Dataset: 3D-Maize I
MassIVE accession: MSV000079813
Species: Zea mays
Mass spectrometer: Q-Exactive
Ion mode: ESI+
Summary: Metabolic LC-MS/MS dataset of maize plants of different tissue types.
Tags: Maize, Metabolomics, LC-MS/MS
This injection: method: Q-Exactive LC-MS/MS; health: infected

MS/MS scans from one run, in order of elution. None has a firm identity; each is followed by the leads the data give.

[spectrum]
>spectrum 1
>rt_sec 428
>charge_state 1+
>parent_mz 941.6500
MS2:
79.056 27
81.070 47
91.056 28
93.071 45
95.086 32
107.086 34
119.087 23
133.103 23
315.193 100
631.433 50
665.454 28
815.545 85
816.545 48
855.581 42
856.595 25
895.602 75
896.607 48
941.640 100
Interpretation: Low-mass fragments fit 107.086 C8H11+, 95.086 C7H11+, 81.070 C6H9+.

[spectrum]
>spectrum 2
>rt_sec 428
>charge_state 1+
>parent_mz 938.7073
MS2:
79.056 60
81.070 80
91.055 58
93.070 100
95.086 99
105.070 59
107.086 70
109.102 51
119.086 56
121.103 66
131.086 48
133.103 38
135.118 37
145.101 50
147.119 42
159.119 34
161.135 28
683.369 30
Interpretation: Low-mass fragments fit 145.101 C11H13+, 131.086 C10H11+, 119.086 C9H11+, 109.102 C8H13+, 107.086 C8H11+, 105.070 C8H9+, 95.086 C7H11+, 93.070 C7H9+, 91.055 C7H7+, 81.070 C6H9+.

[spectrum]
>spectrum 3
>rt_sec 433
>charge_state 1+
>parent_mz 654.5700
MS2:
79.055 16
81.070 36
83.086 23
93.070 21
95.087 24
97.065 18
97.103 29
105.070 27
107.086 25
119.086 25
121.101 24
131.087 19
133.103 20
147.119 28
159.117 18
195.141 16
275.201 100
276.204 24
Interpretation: Low-mass fragments fit 159.117 C12H15+, 121.101 C9H13+, 119.086 C9H11+, 107.086 C8H11+, 105.070 C8H9+, 97.065 C6H9O+, 93.070 C7H9+, 83.086 C6H11+, 81.070 C6H9+, 79.055 C6H7+.

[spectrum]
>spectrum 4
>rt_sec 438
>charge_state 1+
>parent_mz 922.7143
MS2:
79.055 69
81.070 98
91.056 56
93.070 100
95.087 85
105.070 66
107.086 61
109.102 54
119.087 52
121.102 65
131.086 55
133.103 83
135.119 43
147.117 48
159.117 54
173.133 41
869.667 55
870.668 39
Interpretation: Low-mass fragments fit 173.133 C13H17+, 159.117 C12H15+, 147.117 C11H15+, 131.086 C10H11+, 121.102 C9H13+, 109.102 C8H13+, 107.086 C8H11+, 105.070 C8H9+, 93.070 C7H9+, 81.070 C6H9+, 79.055 C6H7+.

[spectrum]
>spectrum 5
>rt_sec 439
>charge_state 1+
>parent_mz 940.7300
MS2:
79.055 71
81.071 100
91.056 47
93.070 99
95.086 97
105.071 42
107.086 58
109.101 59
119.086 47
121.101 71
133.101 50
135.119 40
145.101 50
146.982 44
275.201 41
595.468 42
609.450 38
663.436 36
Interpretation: Low-mass fragments fit 145.101 C11H13+, 133.101 C10H13+, 121.101 C9H13+, 119.086 C9H11+, 109.101 C8H13+, 107.086 C8H11+, 95.086 C7H11+, 93.070 C7H9+, 81.071 C6H9+, 79.055 C6H7+.

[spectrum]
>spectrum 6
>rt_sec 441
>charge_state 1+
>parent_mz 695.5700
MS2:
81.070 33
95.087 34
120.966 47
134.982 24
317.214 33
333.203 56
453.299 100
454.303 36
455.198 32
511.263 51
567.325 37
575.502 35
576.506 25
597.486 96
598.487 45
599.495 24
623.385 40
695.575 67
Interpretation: Candidate ion formulas, none certain: C37H80N2O7P+ 0.13. Low-mass fragments fit 81.070 C6H9+.

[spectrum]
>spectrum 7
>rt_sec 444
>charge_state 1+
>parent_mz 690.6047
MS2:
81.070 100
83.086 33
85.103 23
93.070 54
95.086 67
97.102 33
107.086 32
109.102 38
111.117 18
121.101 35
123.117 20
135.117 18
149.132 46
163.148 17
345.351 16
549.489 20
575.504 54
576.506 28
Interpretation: Best ion formula, uncertain: C43H80NO5+.
Peak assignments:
81.070 = C6H9+
83.086 = C6H11+
93.070 = C7H9+
95.086 = C7H11+
97.102 = C7H13+
107.086 = C8H11+
109.102 = C8H13+
111.117 = C8H15+
121.101 = C9H13+
123.117 = C9H15+
135.117 = C10H15+
149.132 = C11H17+
163.148 = C12H19+
345.351 = C25H45+
549.489 = C35H65O4+ loss of C8H15NO
575.504 = C37H67O4+ loss of C6H13NO

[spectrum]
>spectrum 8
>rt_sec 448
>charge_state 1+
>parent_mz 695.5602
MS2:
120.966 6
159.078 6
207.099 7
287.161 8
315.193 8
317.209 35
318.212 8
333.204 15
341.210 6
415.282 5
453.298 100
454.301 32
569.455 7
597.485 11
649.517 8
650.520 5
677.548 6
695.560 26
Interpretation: Best ion formula, uncertain: C43H76NaO5+.
Peak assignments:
159.078 = C9H12NaO+
207.099 = C10H16NaO3+
287.161 = C16H24NaO3+
315.193 = C18H28NaO3+
317.209 = C18H30NaO3+
333.204 = C18H30NaO4+
341.210 = C20H30NaO3+
415.282 = C24H40NaO4+
453.298 = C27H42NaO4+
569.455 = C35H62NaO4+ loss of C8H14O
597.485 = C37H66NaO4+ loss of C6H10O
649.517 = C41H70NaO4+ loss of C2H6O
677.548 = C43H74NaO4+ loss of H2O
695.560 = C43H76NaO5+ precursor

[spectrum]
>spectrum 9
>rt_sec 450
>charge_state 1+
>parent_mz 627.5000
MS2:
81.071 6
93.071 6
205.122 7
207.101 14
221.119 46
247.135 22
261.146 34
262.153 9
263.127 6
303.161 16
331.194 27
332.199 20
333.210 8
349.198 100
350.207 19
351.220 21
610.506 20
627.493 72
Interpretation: Low-mass fragments fit 93.071 C7H9+, 81.071 C6H9+.

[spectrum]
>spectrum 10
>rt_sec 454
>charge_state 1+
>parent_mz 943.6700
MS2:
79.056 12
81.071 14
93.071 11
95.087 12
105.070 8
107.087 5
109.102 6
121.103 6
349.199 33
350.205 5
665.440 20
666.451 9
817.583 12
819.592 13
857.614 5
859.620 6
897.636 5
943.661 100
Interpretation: Low-mass fragments fit 109.102 C8H13+, 107.087 C8H11+, 105.070 C8H9+.

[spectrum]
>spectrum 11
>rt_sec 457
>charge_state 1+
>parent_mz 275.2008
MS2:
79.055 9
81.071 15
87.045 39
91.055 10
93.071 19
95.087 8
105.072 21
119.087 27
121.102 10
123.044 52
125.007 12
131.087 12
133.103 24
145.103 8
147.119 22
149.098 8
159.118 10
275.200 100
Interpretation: Best ion formula, uncertain: C18H27O2+. This ion alone may not settle the call. Estimated probability 0.74.
Peak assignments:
79.055 = C6H7+ loss of C12H20O2
81.071 = C6H9+ loss of C12H18O2
87.045 = C4H7O2+ loss of C14H20
91.055 = C7H7+ loss of C11H20O2
93.071 = C7H9+ loss of C11H18O2
121.102 = C9H13+ loss of C9H14O2
123.044 = C7H7O2+ loss of C11H20
131.087 = C10H11+ loss of C8H16O2
159.118 = C12H15+ loss of C6H12O2
275.200 = C18H27O2+ precursor

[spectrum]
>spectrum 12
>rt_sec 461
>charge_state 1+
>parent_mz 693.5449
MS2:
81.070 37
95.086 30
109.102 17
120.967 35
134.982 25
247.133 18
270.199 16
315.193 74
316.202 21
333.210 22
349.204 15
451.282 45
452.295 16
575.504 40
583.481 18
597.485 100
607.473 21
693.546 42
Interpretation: Low-mass fragments fit 95.086 C7H11+, 81.070 C6H9+.

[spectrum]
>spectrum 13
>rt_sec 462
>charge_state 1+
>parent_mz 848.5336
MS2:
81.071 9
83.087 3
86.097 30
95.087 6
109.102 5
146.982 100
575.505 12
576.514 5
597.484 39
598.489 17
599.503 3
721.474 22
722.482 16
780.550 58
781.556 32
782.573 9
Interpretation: Low-mass fragments fit 109.102 C8H13+, 86.097 C5H12N+.

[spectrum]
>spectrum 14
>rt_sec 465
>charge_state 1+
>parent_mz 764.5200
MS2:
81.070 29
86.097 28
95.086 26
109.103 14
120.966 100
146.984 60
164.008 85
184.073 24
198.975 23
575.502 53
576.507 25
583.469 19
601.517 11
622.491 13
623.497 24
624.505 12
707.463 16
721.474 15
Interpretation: The ion is C41H76NNaO8P+. Likely class: Glycerophospholipids. Estimated probability 0.94.
Peak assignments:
81.070 = C6H9+
86.097 = C5H12N+
95.086 = C7H11+
146.984 = C4H4O4P+
164.008 = C2H8NNaO4P+
601.517 = C37H70NaO4+ loss of C4H6NO4P
707.463 = C38H69NaO8P+ loss of C3H7N
